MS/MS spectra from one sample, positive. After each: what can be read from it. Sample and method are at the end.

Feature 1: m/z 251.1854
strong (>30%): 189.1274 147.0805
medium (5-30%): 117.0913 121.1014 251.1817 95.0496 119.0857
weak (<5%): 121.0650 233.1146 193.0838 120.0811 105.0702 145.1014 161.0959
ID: Ion C12H27O5+, likely [M+H]+ of C12H26O5; structure open. Some main peaks are unassigned, so the spectrum may be mixed. Retention time: 271 s.

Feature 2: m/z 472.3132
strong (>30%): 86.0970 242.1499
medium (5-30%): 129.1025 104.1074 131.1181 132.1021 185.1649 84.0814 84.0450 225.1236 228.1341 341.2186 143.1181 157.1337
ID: Fragments: 242.1499 C11H20N3O3+, 129.1025 C6H13N2O+, 104.1074 C5H14NO+, 86.0970 C5H12N+. Ion C22H42N5O6+, likely [M+H]+ of C22H41N5O6; structure open. Retention time: 271 s.

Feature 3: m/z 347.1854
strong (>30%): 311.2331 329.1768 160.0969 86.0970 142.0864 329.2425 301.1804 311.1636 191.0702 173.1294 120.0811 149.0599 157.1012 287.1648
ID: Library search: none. No formula scored well. Precursor loses CH2O2 to 301.1804, C2H4O2 to 287.1648. Fragments with one fitting formula: 160.0969 C7H14NO3+, 157.1012 C12H13+, 142.0864 C7H12NO2+, 120.0811 C8H10N+, 86.0970 C5H12N+. Possible markers: 120.0811 (phenylalanine immonium), 86.0970 (leucine or isoleucine immonium). Retention time: 272 s.

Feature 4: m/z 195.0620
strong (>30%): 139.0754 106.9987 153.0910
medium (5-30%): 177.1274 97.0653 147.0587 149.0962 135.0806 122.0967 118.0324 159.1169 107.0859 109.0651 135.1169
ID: Peaks explained: 106.9987 C3H7S2+, 97.0653 C6H9O+. Ion C6H15N2OS2+, likely [M+H]+ of C6H14N2OS2; structure open. Some main peaks are unassigned, so the spectrum may be mixed. Retention time: 280 s.

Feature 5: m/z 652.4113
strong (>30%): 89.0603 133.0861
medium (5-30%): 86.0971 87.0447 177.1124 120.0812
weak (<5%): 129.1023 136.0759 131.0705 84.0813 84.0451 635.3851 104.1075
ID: Likely HO-PEG14-OH, OCCOCCOCCOCCOCCOCCOCCOCCOCCOCCOCCOCCOCCOCCO (C28H58O15, [M+NH4]+). Likely class: Organooxygen compounds. Retention time: 282 s.
Possible structures for C28H58O15 [M+NH4]+ (probability): HO-PEG14-OH, OCCOCCOCCOCCOCCOCCOCCOCCOCCOCCOCCOCCOCCOCCO (83%); none of these (17%)

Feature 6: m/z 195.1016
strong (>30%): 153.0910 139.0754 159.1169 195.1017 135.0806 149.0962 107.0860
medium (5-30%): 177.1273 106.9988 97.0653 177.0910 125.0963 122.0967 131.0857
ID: Peaks explained: 153.0910 C9H13O2+, 149.0962 C10H13O+, 139.0754 C8H11O2+, 135.0806 C9H11O+. Ion C11H15O3+, likely [M+H]+ of C11H14O3; structure open. Retention time: 285 s.

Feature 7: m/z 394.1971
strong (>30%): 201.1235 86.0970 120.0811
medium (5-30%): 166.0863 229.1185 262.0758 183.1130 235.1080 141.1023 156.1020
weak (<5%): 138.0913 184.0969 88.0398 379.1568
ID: [M+H]+ of C19H27N3O6; a weak lead is Asp-Ile-Phe, CCC(C)C(NC(=O)C(N)CC(=O)O)C(=O)NC(Cc1ccccc1)C(=O)O or something close to it. Likely class: Polypeptides. Retention time: 289 s.
Possible structures for C19H27N3O6 [M+H]+ (probability): Asp-Ile-Phe, CCC(C)C(NC(=O)C(N)CC(=O)O)C(=O)NC(Cc1ccccc1)C(=O)O (51%); Asp-Leu-Phe, CC(C)CC(NC(=O)C(N)CC(=O)O)C(=O)NC(Cc1ccccc1)C(=O)O (7%); none of these (42%)

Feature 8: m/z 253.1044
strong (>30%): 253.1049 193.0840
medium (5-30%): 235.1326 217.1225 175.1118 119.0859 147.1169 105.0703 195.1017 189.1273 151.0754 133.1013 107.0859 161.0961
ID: Ion C11H18NaO5+, likely [M+Na]+ of C11H18O5; structure open. Retention time: 294 s.

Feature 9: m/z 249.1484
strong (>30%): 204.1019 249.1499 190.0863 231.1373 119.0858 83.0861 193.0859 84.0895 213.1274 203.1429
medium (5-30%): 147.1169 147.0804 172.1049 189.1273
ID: Main product ions: 213.1274 C15H17O+, 203.1429 C14H19O+, 193.0859 C11H13O3+, 147.1169 C11H15+, 119.0858 C9H11+, 83.0861 C6H11+. Composition C15H21O3+; not identified further. Retention time: 294 s.

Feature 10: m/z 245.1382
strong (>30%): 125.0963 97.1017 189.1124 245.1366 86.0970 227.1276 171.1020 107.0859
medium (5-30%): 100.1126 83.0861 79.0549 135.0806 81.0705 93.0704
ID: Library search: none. No formula scored well. Precursor loses H2O to 227.1276, C6H10O5 to 83.0861. Fragments with one fitting formula: 171.1020 C9H15O3+, 125.0963 C8H13O+, 107.0859 C8H11+, 97.1017 C7H13+, 86.0970 C5H12N+. Possible markers: 86.0970 (leucine or isoleucine immonium). Retention time: 294 s.

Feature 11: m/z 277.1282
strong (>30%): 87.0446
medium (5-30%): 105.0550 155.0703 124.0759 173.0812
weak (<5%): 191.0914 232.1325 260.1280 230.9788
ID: Tentatively 3R-[3R-(3R-Hydroxybutyryloxy)-butyryloxy)buteric acid, CC(O)CC(=O)OC(C)CC(=O)OC(C)CC(=O)O (C12H20O7, [M+H]+). Retention time: 296 s.
Possible structures for C12H20O7 [M+H]+ (probability): 3R-[3R-(3R-Hydroxybutyryloxy)-butyryloxy)buteric acid, CC(O)CC(=O)OC(C)CC(=O)OC(C)CC(=O)O (51%); none of these (49%)

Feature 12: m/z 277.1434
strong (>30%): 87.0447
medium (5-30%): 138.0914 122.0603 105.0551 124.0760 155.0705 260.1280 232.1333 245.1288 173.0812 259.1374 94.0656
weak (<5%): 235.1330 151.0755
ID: Best ion formula, uncertain: C16H21O4+. Retention time: 299 s.

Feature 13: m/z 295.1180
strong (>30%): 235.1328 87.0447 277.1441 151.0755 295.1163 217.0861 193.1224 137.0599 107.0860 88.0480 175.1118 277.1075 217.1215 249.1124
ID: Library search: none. No formula scored well. Precursor loses H2O to 277.1075, CH2O2 to 249.1124. Fragments with one fitting formula: 107.0860 C8H11+, 87.0447 C4H7O2+. Retention time: 300 s.

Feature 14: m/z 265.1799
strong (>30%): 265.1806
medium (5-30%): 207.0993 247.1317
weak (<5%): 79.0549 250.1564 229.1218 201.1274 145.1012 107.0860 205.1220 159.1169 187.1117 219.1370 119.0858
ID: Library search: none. No formula scored well. Fragments with one fitting formula: 159.1169 C12H15+, 119.0858 C9H11+, 107.0860 C8H11+. Retention time: 304 s.

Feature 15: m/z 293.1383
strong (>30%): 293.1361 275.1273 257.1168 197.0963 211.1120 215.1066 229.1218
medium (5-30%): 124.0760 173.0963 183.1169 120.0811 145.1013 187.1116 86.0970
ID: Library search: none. No formula scored well. Precursor loses H2O to 275.1273, 2 H2O to 257.1168, CH2O2 + H2O to 229.1218. Fragments with one fitting formula: 124.0760 C7H10NO+, 120.0811 C8H10N+, 86.0970 C5H12N+. Possible markers: 120.0811 (phenylalanine immonium), 86.0970 (leucine or isoleucine immonium). Retention time: 307 s.

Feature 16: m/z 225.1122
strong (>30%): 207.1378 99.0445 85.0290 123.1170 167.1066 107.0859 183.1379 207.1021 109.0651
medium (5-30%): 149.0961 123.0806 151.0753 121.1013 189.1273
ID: Composition C12H17O4+; not identified further. Retention time: 308 s.

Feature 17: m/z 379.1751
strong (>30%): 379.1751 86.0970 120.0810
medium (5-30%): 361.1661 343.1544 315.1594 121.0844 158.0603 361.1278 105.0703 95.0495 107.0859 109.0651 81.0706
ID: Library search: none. No formula scored well. Precursor loses H2O to 361.1661, 2 H2O to 343.1544, CH2O2 + H2O to 315.1594. Fragments with one fitting formula: 120.0810 C8H10N+, 107.0859 C8H11+, 105.0703 C8H9+, 95.0495 C6H7O+, 86.0970 C5H12N+. Possible markers: 120.0810 (phenylalanine immonium), 86.0970 (leucine or isoleucine immonium). Retention time: 312 s.

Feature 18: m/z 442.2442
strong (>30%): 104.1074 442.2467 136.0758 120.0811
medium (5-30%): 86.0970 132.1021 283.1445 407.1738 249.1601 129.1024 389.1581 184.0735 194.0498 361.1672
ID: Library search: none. Ranked ion formulas (unconfirmed): C23H32N5O4+ 0.43. Fragments with one fitting formula: 136.0758 C8H10NO+, 132.1021 C6H14NO2+, 120.0811 C8H10N+, 104.1074 C5H14NO+, 86.0970 C5H12N+. Possible markers: 136.0758 (tyrosine immonium), 120.0811 (phenylalanine immonium), 104.1074 (choline). Retention time: 313 s.

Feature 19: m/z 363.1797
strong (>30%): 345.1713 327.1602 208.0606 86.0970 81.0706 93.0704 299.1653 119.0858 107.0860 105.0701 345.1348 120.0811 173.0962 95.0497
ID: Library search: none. No formula scored well. Precursor loses 2 H2O to 327.1602, CH2O2 + H2O to 299.1653. Fragments with one fitting formula: 119.0858 C9H11+, 107.0860 C8H11+, 105.0701 C8H9+, 93.0704 C7H9+, 86.0970 C5H12N+. Possible markers: 86.0970 (leucine or isoleucine immonium). Retention time: 313 s.

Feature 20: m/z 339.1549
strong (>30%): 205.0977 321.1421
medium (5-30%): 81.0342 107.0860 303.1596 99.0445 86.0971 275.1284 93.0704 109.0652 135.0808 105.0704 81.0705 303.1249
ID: Best ion formula, uncertain: C16H23N2O6+. Retention time: 313 s.

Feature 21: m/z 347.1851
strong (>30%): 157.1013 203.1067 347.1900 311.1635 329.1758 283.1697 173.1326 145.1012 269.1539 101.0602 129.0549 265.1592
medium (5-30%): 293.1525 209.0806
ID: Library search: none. No formula scored well. Precursor loses H2O to 329.1758, 2 H2O to 311.1635, CH2O2 + H2O to 283.1697. Fragments with one fitting formula: 173.1326 C13H17+, 157.1013 C12H13+, 129.0549 C6H9O3+, 101.0602 C5H9O2+. Retention time: 321 s.

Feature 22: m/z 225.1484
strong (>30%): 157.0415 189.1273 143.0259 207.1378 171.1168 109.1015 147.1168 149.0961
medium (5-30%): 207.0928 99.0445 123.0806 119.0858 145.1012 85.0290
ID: Fragment formulas: 207.1378 C13H19O2+, 189.1273 C13H17O+. Ion C13H21O3+, likely [M+H]+ of C13H20O3; structure open. Retention time: 322 s.

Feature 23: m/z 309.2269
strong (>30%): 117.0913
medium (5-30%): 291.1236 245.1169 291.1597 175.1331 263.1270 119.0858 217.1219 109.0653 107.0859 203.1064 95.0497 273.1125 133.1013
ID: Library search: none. No formula scored well. Fragments with one fitting formula: 119.0858 C9H11+, 117.0913 C6H13O2+, 109.0653 C7H9O+, 107.0859 C8H11+, 95.0497 C6H7O+. Retention time: 326 s.

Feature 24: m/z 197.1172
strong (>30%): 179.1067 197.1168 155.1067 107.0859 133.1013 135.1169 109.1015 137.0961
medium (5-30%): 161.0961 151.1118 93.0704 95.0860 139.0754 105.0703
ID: Tentatively Loliolide, CC1(C)CC(O)CC2(C)OC(=O)C=C12 (C11H16O3, [M+H]+). Retention time: 327 s.
Possible structures for C11H16O3 [M+H]+ (probability): Loliolide, CC1(C)CC(O)CC2(C)OC(=O)C=C12 (54%); 2-acetyl-4,4,6-trimethylcyclohexane-1,3-dione, CC(=O)C1C(=O)C(C)CC(C)(C)C1=O (3%); none of these (43%)

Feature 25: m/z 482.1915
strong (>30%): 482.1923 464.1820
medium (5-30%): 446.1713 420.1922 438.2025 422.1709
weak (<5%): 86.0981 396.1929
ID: Fragments: 464.1820 C25H26N3O6+, 446.1713 C25H24N3O5+, 438.2025 C24H28N3O5+, 422.1709 C23H24N3O5+, 420.1922 C24H26N3O4+, 396.1929 C22H26N3O4+. Ion C25H28N3O7+, likely [M+H]+ of C25H27N3O7; structure open. Likely class: Tetrapyrroles and derivatives. Retention time: 335 s.

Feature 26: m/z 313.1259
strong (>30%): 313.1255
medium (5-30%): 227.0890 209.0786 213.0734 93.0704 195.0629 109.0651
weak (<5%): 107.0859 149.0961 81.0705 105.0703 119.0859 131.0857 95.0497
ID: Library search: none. Ranked ion formulas (unconfirmed): C13H22NaO7+ 0.24. Fragments with one fitting formula: 149.0961 C10H13O+, 109.0651 C7H9O+, 107.0859 C8H11+, 93.0704 C7H9+, 81.0705 C6H9+. Retention time: 339 s.

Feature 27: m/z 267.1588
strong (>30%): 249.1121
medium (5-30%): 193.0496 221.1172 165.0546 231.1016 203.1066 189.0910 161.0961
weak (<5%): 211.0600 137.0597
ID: Composition C15H23O4+; not identified further. Some main peaks are unassigned, so the spectrum may be mixed. Retention time: 352 s.

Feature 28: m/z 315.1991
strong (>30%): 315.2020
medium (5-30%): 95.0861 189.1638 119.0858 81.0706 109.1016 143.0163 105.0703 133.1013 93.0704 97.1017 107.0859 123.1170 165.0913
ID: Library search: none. Ranked ion formulas (unconfirmed): C17H31O3S+ 0.35. Fragments with one fitting formula: 109.1016 C8H13+, 105.0703 C8H9+, 97.1017 C7H13+, 95.0861 C7H11+, 93.0704 C7H9+. Retention time: 364 s.

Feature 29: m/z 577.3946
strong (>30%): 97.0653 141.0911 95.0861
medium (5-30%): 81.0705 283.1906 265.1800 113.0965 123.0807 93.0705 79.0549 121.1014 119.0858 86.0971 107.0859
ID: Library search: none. No formula scored well. Fragments with one fitting formula: 141.0911 C8H13O2+, 113.0965 C7H13O+, 97.0653 C6H9O+, 95.0861 C7H11+, 81.0705 C6H9+. Retention time: 378 s.

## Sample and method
Source given for the study: environmental samples
Instrument: Q Exactive
Study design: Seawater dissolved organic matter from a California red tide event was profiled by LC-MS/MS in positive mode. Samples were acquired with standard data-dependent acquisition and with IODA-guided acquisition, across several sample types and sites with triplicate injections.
Sample metadata: method: DDA acquisition, positive mode; material: seawater dissolved organic matter
Dataset: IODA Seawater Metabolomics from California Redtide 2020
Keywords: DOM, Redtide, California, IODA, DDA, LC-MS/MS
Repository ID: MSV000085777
